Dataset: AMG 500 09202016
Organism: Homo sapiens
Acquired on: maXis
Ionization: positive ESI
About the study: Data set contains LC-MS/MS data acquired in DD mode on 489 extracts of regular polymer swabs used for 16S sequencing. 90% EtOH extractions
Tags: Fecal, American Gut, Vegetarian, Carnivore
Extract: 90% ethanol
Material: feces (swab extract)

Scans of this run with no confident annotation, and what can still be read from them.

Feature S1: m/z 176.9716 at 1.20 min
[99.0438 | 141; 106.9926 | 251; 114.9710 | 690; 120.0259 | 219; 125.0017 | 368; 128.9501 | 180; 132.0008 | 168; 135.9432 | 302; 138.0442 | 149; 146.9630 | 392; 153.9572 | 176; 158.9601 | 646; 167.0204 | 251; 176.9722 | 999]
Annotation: Ion formula probably CH7O6P2+. Much of the strong signal is not assigned to this ion.

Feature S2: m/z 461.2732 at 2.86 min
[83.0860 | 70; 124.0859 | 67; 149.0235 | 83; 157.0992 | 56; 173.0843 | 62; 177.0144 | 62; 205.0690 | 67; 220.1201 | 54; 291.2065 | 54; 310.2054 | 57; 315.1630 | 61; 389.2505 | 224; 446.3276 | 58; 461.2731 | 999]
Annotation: By mass alone: 124.0859 C6H10N3+, 83.0860 C6H11+.

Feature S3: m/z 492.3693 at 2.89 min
[80.0581 | 53; 87.0431 | 48 "C4H7O2+"; 89.0601 | 78; 109.0815 | 47; 121.0293 | 44; 128.0710 | 206 "C6H10NO2+"; 165.0773 | 42; 281.2289 | 55; 352.0020 | 44; 428.5229 | 43; 457.3570 | 49; 474.3576 | 999 "C29H48NO4+ (loss of H2O)"; 475.3605 | 262; 476.3642 | 50]
Annotation: Ion formula probably C29H50NO5+. Confidence 0.56.

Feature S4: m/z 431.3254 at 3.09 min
[119.0851 | 52 "C9H11+"; 147.1161 | 55 "C11H15+"; 157.0979 | 53 "C7H13N2O2+"; 163.1469 | 52; 185.1324 | 51 "C14H17+"; 245.1542 | 76 "C16H21O2+"; 309.2574 | 124 "C23H33+"; 337.2527 | 87 "C24H33O+ (loss of C2H10N2O2)"; 355.2620 | 250 "C24H35O2+ (loss of C2H8N2O)"; 356.2679 | 56; 372.2953 | 82; 390.2992 | 999 "C24H40NO3+ (loss of C2H3N)"; 391.3046 | 266; 408.3120 | 63]
Annotation: Ion formula probably C26H43N2O3+. This ion alone may not settle the call. Confidence 0.61.

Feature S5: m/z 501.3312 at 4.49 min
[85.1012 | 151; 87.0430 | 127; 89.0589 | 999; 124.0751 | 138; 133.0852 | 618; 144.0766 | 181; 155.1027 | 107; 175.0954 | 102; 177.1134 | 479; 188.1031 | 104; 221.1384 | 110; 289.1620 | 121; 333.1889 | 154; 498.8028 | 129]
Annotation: By mass alone: 89.0589 C4H9O2+, 85.1012 C6H13+.

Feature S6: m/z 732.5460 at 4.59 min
[85.1007 | 36 "C6H13+"; 87.0434 | 35 "C4H7O2+"; 89.0587 | 368 "C4H9O2+"; 133.0860 | 356 "C6H13O3+"; 175.0962 | 44 "C8H15O4+"; 177.1111 | 215 "C8H17O4+"; 213.2207 | 81 "C14H29O+"; 221.1386 | 102 "C10H21O5+"; 257.2469 | 79 "C16H33O2+"; 301.2726 | 102 "C18H37O3+"; 353.2190 | 36; 715.5184 | 396 "C36H75O13+ (loss of NH3)"; 716.5258 | 115; 732.5473 | 999 "precursor"]
Annotation: [M+NH4]+ of C36H74O13; a weak lead is CCCCCCCCCCCCOCCOCCOCCOCCOCCOCCOCCOCCOCCOCCOCCOCCO or something close to it. Class: Organooxygen compounds. Confidence 0.52.
Possible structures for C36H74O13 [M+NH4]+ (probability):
CCCCCCCCCCCCOCCOCCOCCOCCOCCOCCOCCOCCOCCOCCOCCOCCO (0.42)
something else (0.58)

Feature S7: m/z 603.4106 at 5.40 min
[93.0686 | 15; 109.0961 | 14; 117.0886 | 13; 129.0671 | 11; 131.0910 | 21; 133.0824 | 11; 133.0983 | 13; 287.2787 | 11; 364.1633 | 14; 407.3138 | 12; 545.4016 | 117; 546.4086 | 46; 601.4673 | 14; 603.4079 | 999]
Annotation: Unknown.

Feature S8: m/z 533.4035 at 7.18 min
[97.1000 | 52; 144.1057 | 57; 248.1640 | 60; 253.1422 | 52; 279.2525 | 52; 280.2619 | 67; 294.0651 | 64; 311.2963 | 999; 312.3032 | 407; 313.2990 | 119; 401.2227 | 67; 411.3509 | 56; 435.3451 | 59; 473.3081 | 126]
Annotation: Ion formula probably C29H57O8+.

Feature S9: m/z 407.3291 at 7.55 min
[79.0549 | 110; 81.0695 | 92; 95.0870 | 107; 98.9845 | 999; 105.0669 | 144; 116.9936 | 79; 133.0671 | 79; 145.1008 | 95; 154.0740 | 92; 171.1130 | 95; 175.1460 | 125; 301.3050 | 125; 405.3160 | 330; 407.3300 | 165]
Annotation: By mass alone: 145.1008 C11H13+, 81.0695 C6H9+, 79.0549 C6H7+.

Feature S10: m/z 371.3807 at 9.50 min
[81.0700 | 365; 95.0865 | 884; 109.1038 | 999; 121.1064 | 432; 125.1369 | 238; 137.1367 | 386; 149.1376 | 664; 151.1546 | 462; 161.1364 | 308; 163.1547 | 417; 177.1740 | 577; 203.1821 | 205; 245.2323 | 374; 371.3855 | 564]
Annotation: By mass alone: 163.1547 C6H19N4O+, 81.0700 C6H9+.

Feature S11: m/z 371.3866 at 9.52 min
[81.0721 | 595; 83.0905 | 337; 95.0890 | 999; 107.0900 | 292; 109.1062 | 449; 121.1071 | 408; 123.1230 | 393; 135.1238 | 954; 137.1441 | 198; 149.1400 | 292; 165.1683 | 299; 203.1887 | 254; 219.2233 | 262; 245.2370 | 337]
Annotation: By mass alone: 149.1400 C5H17N4O+.

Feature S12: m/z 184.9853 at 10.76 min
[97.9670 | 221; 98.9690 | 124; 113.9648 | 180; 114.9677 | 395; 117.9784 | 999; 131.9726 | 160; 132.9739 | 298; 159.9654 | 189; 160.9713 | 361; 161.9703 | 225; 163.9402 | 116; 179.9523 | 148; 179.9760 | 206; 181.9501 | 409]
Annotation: Reads as inorganic or metal-containing ion. Confidence 0.65.
